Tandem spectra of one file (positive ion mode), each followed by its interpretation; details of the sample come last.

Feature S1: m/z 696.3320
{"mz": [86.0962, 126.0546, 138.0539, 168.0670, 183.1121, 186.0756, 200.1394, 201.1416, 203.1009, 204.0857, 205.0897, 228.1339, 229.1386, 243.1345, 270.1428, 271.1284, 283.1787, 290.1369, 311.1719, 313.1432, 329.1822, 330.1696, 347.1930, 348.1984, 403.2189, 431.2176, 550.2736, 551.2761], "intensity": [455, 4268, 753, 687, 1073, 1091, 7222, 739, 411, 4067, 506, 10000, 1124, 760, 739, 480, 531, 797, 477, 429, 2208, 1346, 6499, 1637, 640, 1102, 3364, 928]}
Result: Likely formula C28H49N5O15 ([M+H]+, ion C28H50N5O15+). Retention 0.7 min.
Chance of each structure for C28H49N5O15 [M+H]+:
CC(=O)NC1C(NC(=O)CC(N)C(=O)NC(CC(C)C)C(=O)NC(C(=O)O)C(C)OC2OC(C)C(O)C(O)C2O)OC(CO)C(O)C1O (in silico): 0.12
not listed: 0.88

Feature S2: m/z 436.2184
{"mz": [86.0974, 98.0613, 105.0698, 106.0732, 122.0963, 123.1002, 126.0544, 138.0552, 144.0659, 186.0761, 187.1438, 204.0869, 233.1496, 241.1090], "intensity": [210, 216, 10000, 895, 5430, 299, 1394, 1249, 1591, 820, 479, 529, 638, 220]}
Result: Likely formula C18H31N5O6 ([M+Na]+, ion C18H31N5NaO6+). Another ion of the same compound would help confirm this. Retention 0.7 min.

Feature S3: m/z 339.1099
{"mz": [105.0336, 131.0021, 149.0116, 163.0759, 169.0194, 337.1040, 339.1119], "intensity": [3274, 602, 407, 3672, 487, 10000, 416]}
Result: Tentatively Diethylene glycol dibenzoate, O=C(OCCOCCOC(=O)c1ccccc1)c1ccccc1 (C18H18O5, [M+Na]+). What was isolated is the M+2 isotope of that ion. Retention 0.2 min.

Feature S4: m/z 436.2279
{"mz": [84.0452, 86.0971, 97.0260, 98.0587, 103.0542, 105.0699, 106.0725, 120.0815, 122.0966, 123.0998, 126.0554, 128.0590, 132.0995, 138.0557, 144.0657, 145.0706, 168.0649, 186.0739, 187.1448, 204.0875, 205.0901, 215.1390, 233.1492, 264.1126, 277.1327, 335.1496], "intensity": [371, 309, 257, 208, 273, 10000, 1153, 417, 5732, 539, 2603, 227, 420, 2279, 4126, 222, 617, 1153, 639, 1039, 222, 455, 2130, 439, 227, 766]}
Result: Ion formula probably C18H34N3O9+. This scan alone may not settle the call. Retention 0.7 min.
Chance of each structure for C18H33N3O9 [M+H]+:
CC(=O)NC1C(OC(C)C(N)C(=O)NC(CC(C)C)C(=O)O)OC(CO)C(O)C1O (in silico): 0.07
CCC(C)C(NC(=O)C(N)C(C)OC1OC(CO)C(O)C(O)C1NC(C)=O)C(=O)O (in silico): 0.04
not listed: 0.89

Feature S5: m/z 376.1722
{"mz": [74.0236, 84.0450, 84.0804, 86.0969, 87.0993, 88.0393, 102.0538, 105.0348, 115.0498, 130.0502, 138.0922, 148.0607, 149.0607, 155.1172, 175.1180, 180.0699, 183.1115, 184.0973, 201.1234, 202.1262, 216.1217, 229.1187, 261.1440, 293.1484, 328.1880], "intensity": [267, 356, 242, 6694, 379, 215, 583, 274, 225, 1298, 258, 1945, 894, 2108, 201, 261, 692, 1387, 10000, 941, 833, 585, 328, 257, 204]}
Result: Tentatively Asp-Leu-Glu, CC(C)CC(NC(=O)C(N)CC(=O)O)C(=O)NC(CCC(=O)O)C(=O)O or a related isomer (C15H25N3O8, [M+H]+). Retention 0.7 min.
Chance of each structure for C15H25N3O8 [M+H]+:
Asp-Ile-Glu, CCC(C)C(NC(=O)C(N)CC(=O)O)C(=O)NC(CCC(=O)O)C(=O)O: 0.11
Asp-Leu-Glu, CC(C)CC(NC(=O)C(N)CC(=O)O)C(=O)NC(CCC(=O)O)C(=O)O: 0.09
CC(C)CC(NC(=O)CC(N)C(=O)O)C(=O)NC(CCC(=O)O)C(=O)O (in silico): 0.04
not listed: 0.76

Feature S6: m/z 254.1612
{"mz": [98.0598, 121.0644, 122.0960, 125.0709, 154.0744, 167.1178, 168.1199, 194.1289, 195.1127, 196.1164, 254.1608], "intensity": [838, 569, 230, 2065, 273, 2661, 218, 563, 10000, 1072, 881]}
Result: Tentatively Verpacamide A, NC(N)=NCCCC1NC(=O)C2CCCN2C1=O or a related isomer (C11H19N5O2, [M+H]+). Likely class: Carboxylic acids and derivatives. Retention 0.4 min.
Chance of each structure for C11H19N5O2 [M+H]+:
Verpacamide A, NC(N)=NCCCC1NC(=O)C2CCCN2C1=O: 0.68
not listed: 0.32

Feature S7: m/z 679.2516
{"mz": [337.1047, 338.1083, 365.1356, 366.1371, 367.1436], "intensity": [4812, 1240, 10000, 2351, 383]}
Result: Ranked ion formulas (unconfirmed): C29H43O18+ 0.25. Retention 0.1 min.

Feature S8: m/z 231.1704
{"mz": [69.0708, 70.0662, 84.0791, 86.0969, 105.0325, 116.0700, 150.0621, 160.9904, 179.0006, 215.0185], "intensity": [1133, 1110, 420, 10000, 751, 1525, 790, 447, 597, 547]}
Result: Tentatively H-Ile-Val-OH, CCC(C)C(N)C(=O)NC(C(=O)O)C(C)C or a related isomer (C11H22N2O3, [M+H]+). Likely class: Carboxylic acids and derivatives. Retention 0.8 min.
Chance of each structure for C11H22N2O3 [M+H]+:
H-Ile-Val-OH, CCC(C)C(N)C(=O)NC(C(=O)O)C(C)C: 0.49
Leucylvaline, CC(C)CC(N)C(=O)NC(C(=O)O)C(C)C: 0.06
not listed: 0.45

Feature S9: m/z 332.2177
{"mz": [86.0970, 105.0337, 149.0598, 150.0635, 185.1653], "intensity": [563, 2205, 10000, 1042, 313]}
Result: Likely formula C15H29N3O5 ([M+H]+, ion C15H30N3O5+). This scan alone may not settle the call. Retention 0.8 min.

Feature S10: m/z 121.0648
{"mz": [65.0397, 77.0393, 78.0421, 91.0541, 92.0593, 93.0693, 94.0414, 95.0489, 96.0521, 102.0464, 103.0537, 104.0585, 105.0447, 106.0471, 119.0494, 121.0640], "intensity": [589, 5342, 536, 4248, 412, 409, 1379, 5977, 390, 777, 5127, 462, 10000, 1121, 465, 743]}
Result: Composition C8H9O+; not identified further. Retention 0.4 min.

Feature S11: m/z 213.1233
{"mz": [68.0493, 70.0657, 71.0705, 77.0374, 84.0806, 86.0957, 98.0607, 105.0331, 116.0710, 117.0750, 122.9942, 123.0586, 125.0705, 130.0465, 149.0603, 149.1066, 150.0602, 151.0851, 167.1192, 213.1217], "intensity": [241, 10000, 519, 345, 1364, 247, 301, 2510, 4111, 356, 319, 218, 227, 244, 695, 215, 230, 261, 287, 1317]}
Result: Likely Pro-Pro, O=C(O)C1CCCN1C(=O)C1CCCN1 or a close isomer (C10H16N2O3, [M+H]+). Likely class: Carboxylic acids and derivatives. Retention 0.3 min.
Chance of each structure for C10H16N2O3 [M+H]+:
Pro-Pro, O=C(O)C1CCCN1C(=O)C1CCCN1: 0.71
not listed: 0.29

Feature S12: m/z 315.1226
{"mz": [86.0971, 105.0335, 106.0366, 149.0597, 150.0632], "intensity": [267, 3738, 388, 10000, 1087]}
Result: Likely Diethylene glycol dibenzoate, O=C(OCCOCCOC(=O)c1ccccc1)c1ccccc1 (C18H18O5, [M+H]+). This scan alone may not settle the call. Retention 0.6 min.
Chance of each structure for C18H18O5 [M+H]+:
Diethylene glycol dibenzoate, O=C(OCCOCCOC(=O)c1ccccc1)c1ccccc1: 0.81
not listed: 0.19

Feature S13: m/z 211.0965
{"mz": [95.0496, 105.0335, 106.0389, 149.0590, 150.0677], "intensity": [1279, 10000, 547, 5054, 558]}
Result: Likely 2-(2-Hydroxyethoxy)ethyl benzoate, O=C(OCCOCCO)c1ccccc1 (C11H14O4, [M+H]+). Likely class: Benzene and substituted derivatives. Retention 0.1 min.
Chance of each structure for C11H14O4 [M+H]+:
2-(2-Hydroxyethoxy)ethyl benzoate, O=C(OCCOCCO)c1ccccc1: 0.76
not listed: 0.24

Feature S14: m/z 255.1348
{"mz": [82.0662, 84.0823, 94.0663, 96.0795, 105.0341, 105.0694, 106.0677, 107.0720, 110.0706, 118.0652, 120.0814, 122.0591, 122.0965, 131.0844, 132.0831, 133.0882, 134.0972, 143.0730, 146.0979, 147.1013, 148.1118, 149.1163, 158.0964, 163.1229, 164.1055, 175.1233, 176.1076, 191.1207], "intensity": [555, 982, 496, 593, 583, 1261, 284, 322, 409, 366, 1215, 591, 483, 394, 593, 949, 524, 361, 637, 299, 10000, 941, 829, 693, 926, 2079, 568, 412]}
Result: Likely formula C12H18N2O4 ([M+H]+, ion C12H19N2O4+). Retention 0.7 min.
Chance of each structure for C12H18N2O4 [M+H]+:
pyrraline, NC(CCCCn1c(C=O)ccc1CO)C(=O)O: 0.30
not listed: 0.70

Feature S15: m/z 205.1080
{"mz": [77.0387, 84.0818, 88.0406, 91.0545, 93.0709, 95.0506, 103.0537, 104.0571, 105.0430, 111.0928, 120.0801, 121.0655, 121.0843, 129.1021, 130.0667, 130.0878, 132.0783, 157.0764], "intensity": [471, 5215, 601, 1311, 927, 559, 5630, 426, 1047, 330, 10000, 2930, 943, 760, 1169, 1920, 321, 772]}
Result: Small ions: 84.0818 C5H10N+. Possible markers: 84.0818 (lysine or pipecolate immonium). Retention 0.4 min.

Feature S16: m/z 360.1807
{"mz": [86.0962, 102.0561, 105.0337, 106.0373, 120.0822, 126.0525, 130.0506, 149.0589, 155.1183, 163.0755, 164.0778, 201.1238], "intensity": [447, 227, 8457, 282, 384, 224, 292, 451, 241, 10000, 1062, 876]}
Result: Tentatively Di(propylene glycol) dibenzoate, CC(COCC(C)OC(=O)c1ccccc1)OC(=O)c1ccccc1 (C20H22O5, [M+NH4]+). Likely class: Benzene and substituted derivatives. Retention 0.6 min.
Chance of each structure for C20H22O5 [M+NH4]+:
Di(propylene glycol) dibenzoate, CC(COCC(C)OC(=O)c1ccccc1)OC(=O)c1ccccc1: 0.62
2-(2-benzoyloxypropoxy)propyl benzoate, CC(COC(=O)c1ccccc1)OCC(C)OC(=O)c1ccccc1: 0.14
2-(1-benzoyloxypropan-2-yloxy)propyl benzoate, CC(COC(=O)c1ccccc1)OC(C)COC(=O)c1ccccc1: 0.06
3-(3-benzoyloxypropoxy)propyl benzoate, O=C(OCCCOCCCOC(=O)c1ccccc1)c1ccccc1: 0.04
not listed: 0.14

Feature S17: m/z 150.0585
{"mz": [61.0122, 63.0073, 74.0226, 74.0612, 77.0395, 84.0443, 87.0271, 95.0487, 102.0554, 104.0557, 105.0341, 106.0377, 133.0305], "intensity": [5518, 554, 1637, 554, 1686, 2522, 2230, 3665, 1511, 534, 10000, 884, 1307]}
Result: Composition C5H12NO2S+; not identified further. Retention 0.3 min.

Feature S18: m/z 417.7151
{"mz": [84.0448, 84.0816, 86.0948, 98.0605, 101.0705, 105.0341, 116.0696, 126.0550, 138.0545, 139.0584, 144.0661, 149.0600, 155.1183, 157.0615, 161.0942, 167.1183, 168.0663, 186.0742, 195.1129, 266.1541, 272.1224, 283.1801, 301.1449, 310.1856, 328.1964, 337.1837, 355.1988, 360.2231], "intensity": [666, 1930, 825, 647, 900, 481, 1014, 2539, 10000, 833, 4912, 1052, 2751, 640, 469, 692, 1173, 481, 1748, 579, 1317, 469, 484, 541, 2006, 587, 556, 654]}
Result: Small ions: 116.0696 C5H10NO2+, 101.0705 C4H9N2O+, 84.0816 C5H10N+. Possible markers: 84.0816 (lysine or pipecolate immonium). Retention 0.6 min.

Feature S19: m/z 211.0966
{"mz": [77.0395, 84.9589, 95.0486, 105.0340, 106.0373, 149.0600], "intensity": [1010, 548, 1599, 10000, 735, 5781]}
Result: Likely 2-(2-Hydroxyethoxy)ethyl benzoate, O=C(OCCOCCO)c1ccccc1 (C11H14O4, [M+H]+). Likely class: Benzene and substituted derivatives. Retention 0.8 min.
Chance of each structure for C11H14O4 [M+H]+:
2-(2-Hydroxyethoxy)ethyl benzoate, O=C(OCCOCCO)c1ccccc1: 0.74
not listed: 0.26

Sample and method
Sample origin: Homo sapiens
Instrument: maXis
Study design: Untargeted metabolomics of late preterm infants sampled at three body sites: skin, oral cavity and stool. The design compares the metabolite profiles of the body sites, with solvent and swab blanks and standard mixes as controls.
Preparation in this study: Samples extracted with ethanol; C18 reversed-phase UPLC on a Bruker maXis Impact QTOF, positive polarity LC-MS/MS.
Method: C18 RP-UPLC maXis Impact positive mode
Clinical group: healthy late preterm infant
Material: feces
